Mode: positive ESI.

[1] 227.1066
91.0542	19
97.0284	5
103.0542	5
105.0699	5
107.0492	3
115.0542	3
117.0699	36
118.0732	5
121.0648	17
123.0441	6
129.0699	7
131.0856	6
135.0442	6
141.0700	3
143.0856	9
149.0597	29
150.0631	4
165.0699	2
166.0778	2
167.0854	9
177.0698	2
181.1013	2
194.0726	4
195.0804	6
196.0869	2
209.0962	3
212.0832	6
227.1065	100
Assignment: [M+H]+ of C15H14O2; best candidate, uncertain: Pinosylvin methyl ether, COc1cc(O)cc(C=Cc2ccccc2)c1. Estimated probability 0.57. Elutes at 4.9 min.
Candidates for C15H14O2 [M+H]+, with the chance of each: Pinosylvin methyl ether, COc1cc(O)cc(C=Cc2ccccc2)c1 0.57; C=C1C(OC)=CC(=O)C1C=Cc1ccccc1 0.04; 5-methoxy-2-[(E)-2-phenylethenyl]phenol, COc1ccc(C=Cc2ccccc2)c(O)c1 0.03; other 0.36
Peak assignments: 91.0542: C7H7+; 97.0284: C5H5O2+; 103.0542: C8H7+; 105.0699: C8H9+; 107.0492: C7H7O+; 115.0542: C9H7+; 117.0699: C9H9+; 121.0648: C8H9O+; 123.0441: C7H7O2+; 129.0699: C10H9+; 131.0856: C10H11+; 135.0442: C8H7O2+; 141.0700: C11H9+; 143.0856: C11H11+; 149.0597: C9H9O2+; 165.0699: C13H9+; 167.0854: C13H11+; 177.0698: C14H9+; 181.1013: C14H13+; 194.0726: C14H10O+•; 195.0804: C14H11O+; 209.0962: C15H13O+; 212.0832: C14H12O2+•; 227.1065: C15H15O2+ (precursor)

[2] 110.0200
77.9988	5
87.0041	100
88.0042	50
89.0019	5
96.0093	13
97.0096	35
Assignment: Reads as magnesium adduct ion (MgC2H4N3O+). Estimated probability 0.91. Elutes at 4.9 min.

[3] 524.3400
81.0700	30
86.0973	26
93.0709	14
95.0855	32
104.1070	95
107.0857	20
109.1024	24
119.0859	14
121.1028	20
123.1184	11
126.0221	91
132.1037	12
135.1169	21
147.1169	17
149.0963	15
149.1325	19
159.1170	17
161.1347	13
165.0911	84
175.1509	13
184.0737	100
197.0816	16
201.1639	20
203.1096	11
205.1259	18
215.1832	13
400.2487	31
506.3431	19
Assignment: By mass alone: 159.1170 C12H15+, 149.1325 C11H17+, 147.1169 C11H15+, 135.1169 C10H15+, 119.0859 C9H11+, 107.0857 C8H11+, 104.1070 C5H14NO+, 95.0855 C7H11+, 93.0709 C7H9+, 86.0973 C5H12N+, 81.0700 C6H9+. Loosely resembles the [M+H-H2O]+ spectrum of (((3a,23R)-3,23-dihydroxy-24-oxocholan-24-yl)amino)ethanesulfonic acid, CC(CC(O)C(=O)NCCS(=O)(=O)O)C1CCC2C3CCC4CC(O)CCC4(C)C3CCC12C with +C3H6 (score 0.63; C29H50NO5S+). Elutes at 4.9 min.

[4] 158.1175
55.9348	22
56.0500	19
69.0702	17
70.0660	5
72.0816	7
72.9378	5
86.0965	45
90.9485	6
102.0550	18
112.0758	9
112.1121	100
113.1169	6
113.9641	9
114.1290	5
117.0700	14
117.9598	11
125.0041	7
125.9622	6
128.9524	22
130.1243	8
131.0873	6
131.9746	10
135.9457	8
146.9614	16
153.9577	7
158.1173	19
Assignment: Likely formula C8H15NO2 ([M+H]+, ion C8H16NO2+). Estimated probability 0.86. Elutes at 4.9 min.
Peak assignments: 56.0500: C3H6N+; 69.0702: C5H9+; 70.0660: C4H8N+; 72.0816: C4H10N+; 86.0965: C5H12N+; 102.0550: C4H8NO2+; 112.0758: C6H10NO+; 112.1121: C7H14N+; 158.1173: C8H16NO2+ (precursor)

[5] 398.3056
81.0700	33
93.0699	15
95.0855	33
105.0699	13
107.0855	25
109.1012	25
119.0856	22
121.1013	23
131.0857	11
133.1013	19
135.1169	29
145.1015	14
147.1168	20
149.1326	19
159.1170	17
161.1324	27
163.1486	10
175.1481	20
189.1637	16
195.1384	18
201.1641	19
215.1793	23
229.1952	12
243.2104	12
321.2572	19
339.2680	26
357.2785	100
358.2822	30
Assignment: Tentative composition C26H40NO2+. Estimated probability 0.65. Elutes at 5.0 min.
Candidates for C26H43NO4 [M+H-2H2O]+, with the chance of each: CC(=O)NC1CC2CC(O)CCC2(C)C2CCC3(C)C(C(C)CCC(=O)O)CCC3C12 0.10; CC(=O)NC1CCC2(C)C(C1)CC(O)C1C2CCC2(C)C(C(C)CCC(=O)O)CCC12 (in silico) 0.07; other 0.83
Peak assignments: 81.0700: C6H9+; 93.0699: C7H9+; 95.0855: C7H11+; 105.0699: C8H9+; 107.0855: C8H11+; 109.1012: C8H13+; 119.0856: C9H11+; 121.1013: C9H13+; 131.0857: C10H11+; 133.1013: C10H13+; 135.1169: C10H15+; 145.1015: C11H13+; 147.1168: C11H15+; 149.1326: C11H17+; 159.1170: C12H15+; 161.1324: C12H17+; 163.1486: C12H19+; 175.1481: C13H19+; 189.1637: C14H21+; 195.1384: C12H19O2+; 201.1641: C15H21+; 215.1793: C16H23+; 229.1952: C17H25+; 243.2104: C18H27+; 321.2572: C24H33+; 339.2680: C24H35O+; 357.2785: C24H37O2+

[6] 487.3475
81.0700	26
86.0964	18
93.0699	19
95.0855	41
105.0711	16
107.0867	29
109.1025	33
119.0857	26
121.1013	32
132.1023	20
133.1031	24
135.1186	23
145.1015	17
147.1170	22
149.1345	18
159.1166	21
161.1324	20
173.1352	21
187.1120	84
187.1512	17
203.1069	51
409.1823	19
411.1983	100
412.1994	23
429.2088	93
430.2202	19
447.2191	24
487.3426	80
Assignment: By mass alone: 161.1324 C12H17+, 159.1166 C12H15+, 147.1170 C11H15+, 145.1015 C11H13+, 121.1013 C9H13+, 119.0857 C9H11+, 107.0867 C8H11+, 95.0855 C7H11+, 93.0699 C7H9+, 86.0964 C5H12N+, 81.0700 C6H9+. Elutes at 5.0 min.

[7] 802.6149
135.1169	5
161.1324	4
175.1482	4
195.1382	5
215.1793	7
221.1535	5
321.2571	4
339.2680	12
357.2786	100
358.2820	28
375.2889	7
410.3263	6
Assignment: Tentative composition C48H84NO8+. Another ion of the same compound would help confirm this. Estimated probability 0.81. Elutes at 5.0 min.
Peak assignments: 135.1169: C10H15+; 161.1324: C12H17+; 175.1482: C13H19+; 195.1382: C12H19O2+; 215.1793: C16H23+; 221.1535: C14H21O2+; 321.2571: C24H33+; 339.2680: C24H35O+; 357.2786: C24H37O2+; 375.2889: C24H39O3+; 410.3263: C24H44NO4+

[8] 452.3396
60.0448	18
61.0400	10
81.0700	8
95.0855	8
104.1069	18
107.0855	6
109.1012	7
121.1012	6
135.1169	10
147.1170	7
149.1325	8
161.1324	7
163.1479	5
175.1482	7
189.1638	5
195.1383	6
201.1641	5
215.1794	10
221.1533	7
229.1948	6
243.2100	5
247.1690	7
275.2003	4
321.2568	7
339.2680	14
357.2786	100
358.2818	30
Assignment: [M+NH4]+ of C26H42O5; a weak lead is CC(=O)OC1CCC2(C)C(CCC3C2CC(O)C2(C)C(C(C)CCC(=O)O)CCC32)C1 or something close to it. Estimated probability 0.51. Elutes at 5.0 min.
Candidates for C26H42O5 [M+NH4]+, with the chance of each: CC(=O)OC1CC2CC(O)CCC2(C)C2CCC3(C)C(C(C)CCC(=O)O)CCC3C12 0.11; CC(=O)OC1CCC2(C)C(CCC3C2CC(O)C2(C)C(C(C)CCC(=O)O)CCC32)C1 0.10; CC(=O)OC1CCC2(C)C(C1)CC(O)C1C2CCC2(C)C(C(C)CCC(=O)O)CCC12 0.09; CC(=O)OC1CC2C(CCC3CC(O)CCC32C)C2CCC(C(C)CCC(=O)O)C12C 0.05; other 0.65
Peak assignments: 81.0700: C6H9+; 95.0855: C7H11+; 107.0855: C8H11+; 109.1012: C8H13+; 121.1012: C9H13+; 135.1169: C10H15+; 147.1170: C11H15+; 149.1325: C11H17+; 161.1324: C12H17+; 163.1479: C12H19+; 175.1482: C13H19+; 189.1638: C14H21+; 195.1383: C12H19O2+; 201.1641: C15H21+; 215.1794: C16H23+; 221.1533: C14H21O2+; 229.1948: C17H25+; 243.2100: C18H27+; 247.1690: C16H23O2+; 275.2003: C18H27O2+; 321.2568: C24H33+; 339.2680: C24H35O+; 357.2786: C24H37O2+

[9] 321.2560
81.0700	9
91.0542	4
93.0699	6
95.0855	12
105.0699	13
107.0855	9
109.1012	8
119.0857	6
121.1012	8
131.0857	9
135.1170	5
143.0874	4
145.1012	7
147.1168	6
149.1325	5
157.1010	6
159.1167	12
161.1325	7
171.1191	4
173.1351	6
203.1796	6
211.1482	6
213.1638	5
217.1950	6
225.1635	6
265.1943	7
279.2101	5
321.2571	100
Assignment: Tentative composition C24H33+. Estimated probability 0.56. Elutes at 5.0 min.
Peak assignments: 81.0700: C6H9+; 91.0542: C7H7+; 93.0699: C7H9+; 95.0855: C7H11+; 105.0699: C8H9+; 107.0855: C8H11+; 109.1012: C8H13+; 119.0857: C9H11+; 121.1012: C9H13+; 131.0857: C10H11+; 135.1170: C10H15+; 145.1012: C11H13+; 147.1168: C11H15+; 149.1325: C11H17+; 157.1010: C12H13+; 159.1167: C12H15+; 161.1325: C12H17+; 203.1796: C15H23+; 211.1482: C16H19+; 213.1638: C16H21+; 217.1950: C16H25+; 225.1635: C17H21+; 265.1943: C20H25+; 279.2101: C21H27+; 321.2571: C24H33+ (precursor)

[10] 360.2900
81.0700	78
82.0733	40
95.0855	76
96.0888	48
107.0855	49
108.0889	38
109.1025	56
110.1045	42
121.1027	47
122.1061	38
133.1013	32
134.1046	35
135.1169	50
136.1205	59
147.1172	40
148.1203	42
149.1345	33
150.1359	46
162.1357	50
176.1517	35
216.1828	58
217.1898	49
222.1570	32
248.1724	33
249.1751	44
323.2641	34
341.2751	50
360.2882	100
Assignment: By mass alone: 147.1172 C11H15+, 135.1169 C10H15+, 133.1013 C10H13+, 107.0855 C8H11+, 95.0855 C7H11+, 81.0700 C6H9+. Elutes at 5.0 min.

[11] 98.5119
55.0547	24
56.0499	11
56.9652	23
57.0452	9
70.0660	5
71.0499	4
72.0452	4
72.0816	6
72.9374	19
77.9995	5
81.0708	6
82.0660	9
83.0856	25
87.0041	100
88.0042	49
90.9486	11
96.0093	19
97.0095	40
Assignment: No annotation. Elutes at 5.0 min.

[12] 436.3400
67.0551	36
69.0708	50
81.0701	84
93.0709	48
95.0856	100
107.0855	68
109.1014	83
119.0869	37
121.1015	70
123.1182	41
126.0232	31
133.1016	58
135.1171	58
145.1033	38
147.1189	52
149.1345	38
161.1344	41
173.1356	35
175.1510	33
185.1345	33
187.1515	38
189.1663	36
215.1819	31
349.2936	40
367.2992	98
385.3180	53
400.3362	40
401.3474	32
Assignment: Tentative composition C26H46NO4+. Elutes at 5.1 min.

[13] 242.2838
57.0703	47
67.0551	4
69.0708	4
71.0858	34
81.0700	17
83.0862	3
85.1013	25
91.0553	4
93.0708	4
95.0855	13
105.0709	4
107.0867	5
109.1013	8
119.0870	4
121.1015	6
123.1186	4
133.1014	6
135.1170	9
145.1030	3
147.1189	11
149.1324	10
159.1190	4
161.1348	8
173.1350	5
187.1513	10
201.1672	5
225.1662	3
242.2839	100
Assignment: Ion formula C16H36N+; adduct and structure open. Elutes at 5.1 min.

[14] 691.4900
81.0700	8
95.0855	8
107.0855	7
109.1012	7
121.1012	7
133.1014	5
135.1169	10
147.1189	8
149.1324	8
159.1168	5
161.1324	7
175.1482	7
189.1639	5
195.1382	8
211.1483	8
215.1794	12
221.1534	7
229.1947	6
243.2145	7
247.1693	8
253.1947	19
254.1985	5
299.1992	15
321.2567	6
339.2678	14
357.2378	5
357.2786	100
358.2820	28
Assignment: By mass alone: 161.1324 C12H17+, 149.1324 C11H17+, 135.1169 C10H15+, 133.1014 C10H13+, 121.1012 C9H13+, 109.1012 C8H13+, 107.0855 C8H11+, 95.0855 C7H11+, 81.0700 C6H9+. Candidate ion formulas, none certain: C39H67N2O8+ (score 0.11, explains 92%). Elutes at 5.1 min.

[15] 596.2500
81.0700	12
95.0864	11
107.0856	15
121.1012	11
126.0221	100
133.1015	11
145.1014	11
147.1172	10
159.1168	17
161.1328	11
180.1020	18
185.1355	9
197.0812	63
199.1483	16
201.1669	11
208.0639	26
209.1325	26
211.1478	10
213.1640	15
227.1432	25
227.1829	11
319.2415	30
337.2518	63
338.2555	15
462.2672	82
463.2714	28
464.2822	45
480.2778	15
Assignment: [M+H]+ of C26H45NO10S2; a weak lead is 3-Sulfocholyltaurine, CC(CCC(=O)NCCS(=O)(=O)O)C1CCC2C3C(O)CC4CC(OS(=O)(=O)O)CCC4(C)C3CC(O)C12C or something close to it. Class: Steroids and steroid derivatives. Estimated probability 0.52. Elutes at 5.1 min.
Candidates for C26H45NO10S2 [M+H]+, with the chance of each: 3-Sulfocholyltaurine, CC(CCC(=O)NCCS(=O)(=O)O)C1CCC2C3C(O)CC4CC(OS(=O)(=O)O)CCC4(C)C3CC(O)C12C 0.17; CC(CCC(=O)NCCS(=O)(=O)O)C1CCC2C3C(OS(=O)(=O)O)CC4CC(O)CCC4(C)C3CC(O)C12C 0.09; CC(CCC(=O)NCCS(=O)(=O)O)C1CCC2C3C(OS(=O)(=O)O)C(O)C4CC(O)CCC4(C)C3CCC12C 0.05; other 0.69
Peak assignments: 81.0700: C6H9+; 95.0864: C7H11+; 107.0856: C8H11+; 121.1012: C9H13+; 126.0221: C2H8NO3S+; 133.1015: C10H13+; 145.1014: C11H13+; 147.1172: C11H15+; 159.1168: C12H15+; 161.1328: C12H17+; 180.1020: C10H14NO2+; 185.1355: C11H21S+; 197.0812: C10H13O4+; 199.1483: C15H19+; 201.1669: C12H25S+; 208.0639: C7H14NO4S+; 209.1325: C16H17+; 211.1478: C16H19+; 213.1640: C16H21+; 227.1432: C16H19O+; 227.1829: C14H27S+; 319.2415: C24H31+; 337.2518: C24H33O+; 462.2672: C22H40NO9+; 480.2778: C22H42NO10+

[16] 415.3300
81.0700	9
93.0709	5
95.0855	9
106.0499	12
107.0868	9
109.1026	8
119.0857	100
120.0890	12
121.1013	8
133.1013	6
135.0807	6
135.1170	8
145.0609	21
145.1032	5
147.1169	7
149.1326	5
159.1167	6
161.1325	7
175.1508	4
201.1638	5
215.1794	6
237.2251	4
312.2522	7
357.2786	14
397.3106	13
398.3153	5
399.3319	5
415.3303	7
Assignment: By mass alone: 161.1325 C12H17+, 159.1167 C12H15+, 147.1169 C11H15+, 135.1170 C10H15+, 133.1013 C10H13+, 121.1013 C9H13+, 119.0857 C9H11+, 106.0499 C3H8NO3+, 95.0855 C7H11+, 81.0700 C6H9+. Elutes at 5.1 min.

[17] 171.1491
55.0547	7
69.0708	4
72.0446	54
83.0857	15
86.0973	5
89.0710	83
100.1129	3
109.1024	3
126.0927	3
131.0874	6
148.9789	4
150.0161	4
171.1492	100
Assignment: Likely formula C9H18N2O ([M+H]+, ion C9H19N2O+). Estimated probability 0.88. Elutes at 5.1 min.
Candidates for C9H18N2O [M+H]+, with the chance of each: 3-Cyclohexyl-1,1-dimethylurea, CN(C)C(=O)NC1CCCCC1 0.15; other 0.85
Peak assignments: 55.0547: C4H7+; 69.0708: C5H9+; 72.0446: C3H6NO+; 83.0857: C6H11+; 86.0973: C5H12N+; 89.0710: C3H9N2O+; 100.1129: C6H14N+; 171.1492: C9H19N2O+ (precursor)

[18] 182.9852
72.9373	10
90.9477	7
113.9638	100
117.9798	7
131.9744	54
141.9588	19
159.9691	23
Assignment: Reads as inorganic or metal-containing ion. Estimated probability 0.80. Elutes at 5.1 min.

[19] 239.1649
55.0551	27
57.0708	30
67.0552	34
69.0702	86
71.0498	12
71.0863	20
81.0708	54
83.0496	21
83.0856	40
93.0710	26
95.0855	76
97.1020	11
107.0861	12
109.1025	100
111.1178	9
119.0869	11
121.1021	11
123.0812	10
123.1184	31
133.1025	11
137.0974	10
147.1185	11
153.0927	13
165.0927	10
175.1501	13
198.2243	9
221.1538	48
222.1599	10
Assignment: Ion formula C14H23O3+; adduct and structure open. Estimated probability 1.00. Elutes at 5.1 min.
Peak assignments: 55.0551: C4H7+; 57.0708: C4H9+; 67.0552: C5H7+; 69.0702: C5H9+; 71.0498: C4H7O+; 71.0863: C5H11+; 81.0708: C6H9+; 83.0496: C5H7O+; 83.0856: C6H11+; 93.0710: C7H9+; 95.0855: C7H11+; 97.1020: C7H13+; 107.0861: C8H11+; 111.1178: C8H15+; 121.1021: C9H13+; 123.0812: C8H11O+; 221.1538: C14H21O2+

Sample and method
Source: Mus musculus
Mass spectrometer: Q Exactive
Sample: material: feces; treatment: intermittent hypoxia and hypercapnia; genotype: Ldlr knockout; health: obstructive sleep apnea model; time: age 13 weeks; method: RPLC positive mode Q Exactive; medium: high-fat diet
Project: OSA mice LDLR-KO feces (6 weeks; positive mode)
